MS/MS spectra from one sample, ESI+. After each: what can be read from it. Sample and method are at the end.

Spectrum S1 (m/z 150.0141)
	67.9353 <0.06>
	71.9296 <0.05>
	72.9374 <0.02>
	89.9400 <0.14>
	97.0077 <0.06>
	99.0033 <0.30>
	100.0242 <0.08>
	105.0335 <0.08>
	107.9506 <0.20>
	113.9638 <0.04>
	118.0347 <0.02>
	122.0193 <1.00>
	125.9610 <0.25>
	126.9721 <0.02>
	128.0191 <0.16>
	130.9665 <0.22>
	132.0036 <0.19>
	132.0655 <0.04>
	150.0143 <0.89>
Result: Losses from the precursor: H2O to 132.0036, CO to 122.0193. No formula scored well. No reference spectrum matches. Retention time: 8 s.

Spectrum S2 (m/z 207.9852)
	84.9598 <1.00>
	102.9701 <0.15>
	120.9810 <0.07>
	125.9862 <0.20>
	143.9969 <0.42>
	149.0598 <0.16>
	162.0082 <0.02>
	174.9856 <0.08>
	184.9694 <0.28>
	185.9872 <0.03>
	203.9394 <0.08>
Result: Reads as inorganic or metal-containing ion. Estimated probability 0.80. Retention time: 8 s.

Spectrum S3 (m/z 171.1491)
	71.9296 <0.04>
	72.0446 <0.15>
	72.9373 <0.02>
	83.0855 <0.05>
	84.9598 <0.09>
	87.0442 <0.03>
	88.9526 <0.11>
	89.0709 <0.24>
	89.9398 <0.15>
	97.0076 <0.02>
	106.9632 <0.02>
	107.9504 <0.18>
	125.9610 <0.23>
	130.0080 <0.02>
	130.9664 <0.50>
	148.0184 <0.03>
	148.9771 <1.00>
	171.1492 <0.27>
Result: Ion formula probably C9H19N2O+. Much of the strong signal is not assigned to this ion. Retention time: 9 s.

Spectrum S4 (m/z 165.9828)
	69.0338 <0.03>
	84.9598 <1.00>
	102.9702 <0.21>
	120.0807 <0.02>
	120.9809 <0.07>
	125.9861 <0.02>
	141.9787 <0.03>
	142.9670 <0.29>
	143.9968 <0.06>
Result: Reads as inorganic or metal-containing ion. Estimated probability 0.80. Retention time: 9 s.

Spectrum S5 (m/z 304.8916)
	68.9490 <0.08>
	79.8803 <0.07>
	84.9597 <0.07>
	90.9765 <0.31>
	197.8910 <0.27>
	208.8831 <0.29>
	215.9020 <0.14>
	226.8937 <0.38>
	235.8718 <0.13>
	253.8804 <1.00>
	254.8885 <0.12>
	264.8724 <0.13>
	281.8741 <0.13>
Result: Reads as inorganic or metal-containing ion. Estimated probability 0.80. Retention time: 10 s.

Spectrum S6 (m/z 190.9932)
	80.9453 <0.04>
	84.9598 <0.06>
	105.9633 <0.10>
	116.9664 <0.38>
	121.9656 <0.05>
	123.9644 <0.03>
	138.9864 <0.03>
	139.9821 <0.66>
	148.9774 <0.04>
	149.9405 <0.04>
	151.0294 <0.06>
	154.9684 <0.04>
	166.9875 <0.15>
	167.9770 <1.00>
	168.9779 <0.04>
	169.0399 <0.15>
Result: Reads as inorganic or metal-containing ion. Estimated probability 0.80. Retention time: 10 s.

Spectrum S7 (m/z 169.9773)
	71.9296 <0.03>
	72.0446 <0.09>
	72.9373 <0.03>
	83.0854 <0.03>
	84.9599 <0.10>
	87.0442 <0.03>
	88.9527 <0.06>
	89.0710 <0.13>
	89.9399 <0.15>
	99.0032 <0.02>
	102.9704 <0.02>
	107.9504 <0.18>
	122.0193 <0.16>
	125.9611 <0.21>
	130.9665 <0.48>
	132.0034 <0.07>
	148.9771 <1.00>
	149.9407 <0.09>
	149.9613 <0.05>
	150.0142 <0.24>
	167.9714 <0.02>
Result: Reads as inorganic or metal-containing ion. Estimated probability 0.80. Retention time: 11 s.

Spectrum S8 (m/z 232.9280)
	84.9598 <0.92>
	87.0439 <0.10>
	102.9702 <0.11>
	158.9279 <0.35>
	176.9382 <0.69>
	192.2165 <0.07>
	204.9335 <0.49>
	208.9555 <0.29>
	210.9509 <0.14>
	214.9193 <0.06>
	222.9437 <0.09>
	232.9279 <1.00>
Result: Reads as inorganic or metal-containing ion. Estimated probability 0.80. Retention time: 13 s.

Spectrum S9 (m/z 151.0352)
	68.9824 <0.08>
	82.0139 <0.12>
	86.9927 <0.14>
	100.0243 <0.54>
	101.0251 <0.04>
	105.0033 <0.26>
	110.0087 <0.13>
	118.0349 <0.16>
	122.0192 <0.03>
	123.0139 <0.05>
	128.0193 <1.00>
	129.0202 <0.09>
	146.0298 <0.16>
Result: Probably not a sample metabolite as such: magnesium adduct ion, MgC5H7N2O2+. Estimated probability 0.79. Retention time: 13 s.

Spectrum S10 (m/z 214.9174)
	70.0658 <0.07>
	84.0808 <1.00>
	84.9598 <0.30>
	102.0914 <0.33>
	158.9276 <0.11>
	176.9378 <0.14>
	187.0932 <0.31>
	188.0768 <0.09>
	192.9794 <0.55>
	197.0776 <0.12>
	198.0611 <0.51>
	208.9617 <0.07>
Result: Reads as inorganic or metal-containing ion. This scan alone may not settle the call. Estimated probability 0.78. Retention time: 13 s.

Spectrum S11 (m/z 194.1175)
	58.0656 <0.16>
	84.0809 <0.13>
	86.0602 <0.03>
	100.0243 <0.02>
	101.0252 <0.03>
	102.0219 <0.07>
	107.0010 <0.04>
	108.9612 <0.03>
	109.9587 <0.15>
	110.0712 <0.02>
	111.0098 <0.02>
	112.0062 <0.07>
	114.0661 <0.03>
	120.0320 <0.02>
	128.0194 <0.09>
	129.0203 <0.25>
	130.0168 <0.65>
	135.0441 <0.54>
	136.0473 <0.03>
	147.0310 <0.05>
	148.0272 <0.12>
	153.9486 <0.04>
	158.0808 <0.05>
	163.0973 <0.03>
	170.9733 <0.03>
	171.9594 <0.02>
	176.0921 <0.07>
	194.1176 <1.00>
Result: Ion formula probably C11H16NO2+. Retention time: 14 s.

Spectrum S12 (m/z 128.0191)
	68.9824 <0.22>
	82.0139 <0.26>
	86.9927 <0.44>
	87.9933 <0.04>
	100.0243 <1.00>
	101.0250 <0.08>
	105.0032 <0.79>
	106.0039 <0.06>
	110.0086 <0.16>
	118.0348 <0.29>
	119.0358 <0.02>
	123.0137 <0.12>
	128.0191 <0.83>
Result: Probably not a sample metabolite as such: magnesium adduct ion, MgC3H6NO3+. Estimated probability 0.73. Retention time: 14 s.

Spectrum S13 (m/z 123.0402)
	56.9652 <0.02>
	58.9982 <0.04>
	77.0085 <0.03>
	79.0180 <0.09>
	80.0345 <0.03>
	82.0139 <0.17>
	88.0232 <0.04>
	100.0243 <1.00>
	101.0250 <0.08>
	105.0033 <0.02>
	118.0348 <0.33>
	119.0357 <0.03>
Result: Probably not a sample metabolite as such: magnesium adduct ion, MgC4H7N2O+. Estimated probability 0.89. Retention time: 14 s.

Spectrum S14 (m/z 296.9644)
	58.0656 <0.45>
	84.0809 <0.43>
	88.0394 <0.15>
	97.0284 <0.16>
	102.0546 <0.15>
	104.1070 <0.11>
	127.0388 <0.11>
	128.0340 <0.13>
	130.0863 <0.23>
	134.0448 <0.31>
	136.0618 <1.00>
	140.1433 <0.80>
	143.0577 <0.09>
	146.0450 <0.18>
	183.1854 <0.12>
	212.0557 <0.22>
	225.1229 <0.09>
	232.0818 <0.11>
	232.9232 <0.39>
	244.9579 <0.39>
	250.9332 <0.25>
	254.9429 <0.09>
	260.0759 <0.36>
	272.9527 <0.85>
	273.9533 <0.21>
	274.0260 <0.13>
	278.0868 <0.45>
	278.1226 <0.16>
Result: Reads as inorganic or metal-containing ion. This scan alone may not settle the call. Estimated probability 0.78. Retention time: 14 s.

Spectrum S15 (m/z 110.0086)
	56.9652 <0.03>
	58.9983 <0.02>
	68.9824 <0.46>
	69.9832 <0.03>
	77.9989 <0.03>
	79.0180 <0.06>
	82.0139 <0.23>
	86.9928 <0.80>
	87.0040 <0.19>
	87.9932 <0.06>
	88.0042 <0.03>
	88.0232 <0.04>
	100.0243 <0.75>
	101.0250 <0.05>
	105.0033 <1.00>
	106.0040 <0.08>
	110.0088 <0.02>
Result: Probably not a sample metabolite as such: magnesium adduct ion, MgC3H4NO2+. Estimated probability 0.96. Retention time: 14 s.

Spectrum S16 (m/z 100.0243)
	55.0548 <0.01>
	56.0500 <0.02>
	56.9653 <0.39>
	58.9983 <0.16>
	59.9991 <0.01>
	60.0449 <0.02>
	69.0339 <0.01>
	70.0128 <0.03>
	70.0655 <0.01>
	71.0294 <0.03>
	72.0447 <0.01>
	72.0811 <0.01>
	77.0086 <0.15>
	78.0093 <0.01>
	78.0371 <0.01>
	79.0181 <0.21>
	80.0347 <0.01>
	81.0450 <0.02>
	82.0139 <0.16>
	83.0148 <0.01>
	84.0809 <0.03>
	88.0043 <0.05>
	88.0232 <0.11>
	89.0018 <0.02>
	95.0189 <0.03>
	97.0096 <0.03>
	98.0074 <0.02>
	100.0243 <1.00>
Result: Probably not a sample metabolite as such: magnesium adduct ion, MgC2H6NO2+. Estimated probability 0.65. Retention time: 15 s.

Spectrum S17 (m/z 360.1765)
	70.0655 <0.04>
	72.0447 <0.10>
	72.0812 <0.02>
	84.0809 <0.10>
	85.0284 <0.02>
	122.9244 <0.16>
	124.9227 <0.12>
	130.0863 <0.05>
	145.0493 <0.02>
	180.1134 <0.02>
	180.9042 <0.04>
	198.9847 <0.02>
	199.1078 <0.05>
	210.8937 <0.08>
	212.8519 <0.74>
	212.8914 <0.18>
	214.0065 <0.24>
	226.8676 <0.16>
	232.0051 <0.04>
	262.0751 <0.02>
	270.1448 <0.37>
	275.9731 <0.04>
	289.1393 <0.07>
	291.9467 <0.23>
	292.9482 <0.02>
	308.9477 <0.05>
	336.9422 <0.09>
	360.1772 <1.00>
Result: By mass alone: 130.0863 C6H12NO2+, 84.0809 C5H10N+, 72.0447 C3H6NO+, 70.0655 C4H8N+. No formula scored well. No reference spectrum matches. Retention time: 15 s.

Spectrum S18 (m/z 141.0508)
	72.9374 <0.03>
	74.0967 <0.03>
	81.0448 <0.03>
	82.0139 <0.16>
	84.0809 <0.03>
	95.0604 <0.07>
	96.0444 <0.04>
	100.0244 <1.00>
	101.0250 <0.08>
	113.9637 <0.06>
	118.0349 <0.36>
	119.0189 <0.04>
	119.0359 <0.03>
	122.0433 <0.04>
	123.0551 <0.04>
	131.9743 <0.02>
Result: Probably not a sample metabolite as such: magnesium adduct ion, MgC4H9N2O2+. Estimated probability 0.52. Retention time: 15 s.

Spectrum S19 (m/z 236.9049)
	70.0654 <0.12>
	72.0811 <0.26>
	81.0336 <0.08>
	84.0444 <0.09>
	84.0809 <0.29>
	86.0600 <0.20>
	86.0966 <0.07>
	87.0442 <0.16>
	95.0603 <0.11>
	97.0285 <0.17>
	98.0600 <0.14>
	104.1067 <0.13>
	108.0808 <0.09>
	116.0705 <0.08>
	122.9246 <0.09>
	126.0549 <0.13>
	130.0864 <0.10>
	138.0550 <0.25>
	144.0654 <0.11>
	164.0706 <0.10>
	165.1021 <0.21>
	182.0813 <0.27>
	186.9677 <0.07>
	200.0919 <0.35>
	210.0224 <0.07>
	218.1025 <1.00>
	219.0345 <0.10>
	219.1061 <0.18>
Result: No formula scored well. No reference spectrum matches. Retention time: 15 s.

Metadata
Organism or sample type: Mus musculus
Instrument: Q Exactive
Preparation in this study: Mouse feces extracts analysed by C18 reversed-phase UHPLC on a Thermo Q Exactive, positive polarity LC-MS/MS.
This injection: medium: normal chow diet; genotype: Fpr1 knockout; material: feces
Dataset: SEED - Fpr1
Keywords: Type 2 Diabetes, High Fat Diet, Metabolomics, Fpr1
